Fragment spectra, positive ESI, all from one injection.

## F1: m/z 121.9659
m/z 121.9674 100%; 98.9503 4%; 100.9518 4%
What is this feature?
Likely inorganic or metal-containing ion. A better scan would help confirm this. Estimated probability 0.64. Eluted at 9.5 min.

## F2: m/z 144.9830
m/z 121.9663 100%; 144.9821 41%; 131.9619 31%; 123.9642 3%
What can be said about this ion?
Best ion formula, uncertain: C5H2N2NaS+. A better scan would help confirm this. Some main peaks are unassigned, so the spectrum may be mixed. Eluted at 9.6 min.

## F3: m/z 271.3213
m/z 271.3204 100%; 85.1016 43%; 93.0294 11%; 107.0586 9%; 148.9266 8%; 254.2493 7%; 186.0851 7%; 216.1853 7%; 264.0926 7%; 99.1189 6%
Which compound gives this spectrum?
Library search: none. No confident formula. Eluted at 9.7 min.

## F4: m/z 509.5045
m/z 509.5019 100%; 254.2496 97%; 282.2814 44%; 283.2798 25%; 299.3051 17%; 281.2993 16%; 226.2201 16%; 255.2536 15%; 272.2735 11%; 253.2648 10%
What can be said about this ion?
Best ion formula, uncertain: C32H65N2O2+. A better scan would help confirm this. Eluted at 9.7 min.

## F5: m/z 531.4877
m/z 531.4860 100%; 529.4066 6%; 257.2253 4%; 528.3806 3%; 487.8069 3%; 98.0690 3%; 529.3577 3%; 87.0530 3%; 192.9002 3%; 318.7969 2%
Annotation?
Best ion formula, uncertain: C32H64N2NaO2+. This ion alone may not settle the call. Eluted at 9.7 min.

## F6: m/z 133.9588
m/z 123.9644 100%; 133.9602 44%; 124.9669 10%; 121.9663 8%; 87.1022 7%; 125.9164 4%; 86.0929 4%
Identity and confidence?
Likely inorganic or metal-containing ion. Estimated probability 0.80. Eluted at 9.8 min.

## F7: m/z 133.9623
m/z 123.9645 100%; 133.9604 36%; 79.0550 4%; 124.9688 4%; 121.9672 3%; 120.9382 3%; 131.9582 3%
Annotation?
Likely inorganic or metal-containing ion. Estimated probability 0.80. Eluted at 9.9 min.

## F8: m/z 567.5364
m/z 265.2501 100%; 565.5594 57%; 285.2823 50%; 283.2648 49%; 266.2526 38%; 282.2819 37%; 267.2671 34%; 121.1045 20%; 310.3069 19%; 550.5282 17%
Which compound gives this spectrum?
The ion is C36H71O4+. A better scan would help confirm this. Some main peaks are unassigned, so the spectrum may be mixed. Eluted at 10.0 min.

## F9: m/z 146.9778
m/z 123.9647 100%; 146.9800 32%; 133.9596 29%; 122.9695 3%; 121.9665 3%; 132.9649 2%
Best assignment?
Likely inorganic or metal-containing ion. Estimated probability 0.80. Eluted at 10.0 min.

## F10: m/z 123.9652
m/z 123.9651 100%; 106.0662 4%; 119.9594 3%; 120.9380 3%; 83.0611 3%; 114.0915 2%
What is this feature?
Likely inorganic or metal-containing ion. A better scan would help confirm this. Estimated probability 0.66. Eluted at 10.0 min.

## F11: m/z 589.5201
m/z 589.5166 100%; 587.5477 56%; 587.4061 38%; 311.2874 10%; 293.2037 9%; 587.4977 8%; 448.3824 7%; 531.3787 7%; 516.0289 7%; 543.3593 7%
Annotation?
Best ion formula, uncertain: C38H69O4+. A better scan would help confirm this. Eluted at 10.0 min.

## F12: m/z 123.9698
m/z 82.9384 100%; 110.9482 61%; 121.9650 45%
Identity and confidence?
Likely inorganic or metal-containing ion. A better scan would help confirm this. Estimated probability 0.72. Eluted at 10.2 min.

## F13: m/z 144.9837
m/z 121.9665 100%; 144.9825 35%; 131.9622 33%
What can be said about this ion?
Best ion formula, uncertain: C5H2N2NaS+. A better scan would help confirm this. Some main peaks are unassigned, so the spectrum may be mixed. Eluted at 10.2 min.

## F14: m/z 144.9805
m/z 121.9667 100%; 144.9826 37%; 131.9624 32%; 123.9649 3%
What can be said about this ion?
Likely inorganic or metal-containing ion. Estimated probability 0.80. Eluted at 10.2 min.

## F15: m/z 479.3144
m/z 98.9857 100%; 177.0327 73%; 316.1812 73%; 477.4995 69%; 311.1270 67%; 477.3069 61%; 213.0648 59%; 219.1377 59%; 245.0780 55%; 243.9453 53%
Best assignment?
Best ion formula, uncertain: C24H48O7P+. A better scan would help confirm this. Eluted at 10.2 min.

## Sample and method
Organism: Homo sapiens
Mass spectrometer: maXis impact HD
This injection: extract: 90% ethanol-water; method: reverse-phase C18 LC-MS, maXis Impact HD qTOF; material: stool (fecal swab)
Title: American Gut Phase 1 - Metabolomics
Accession: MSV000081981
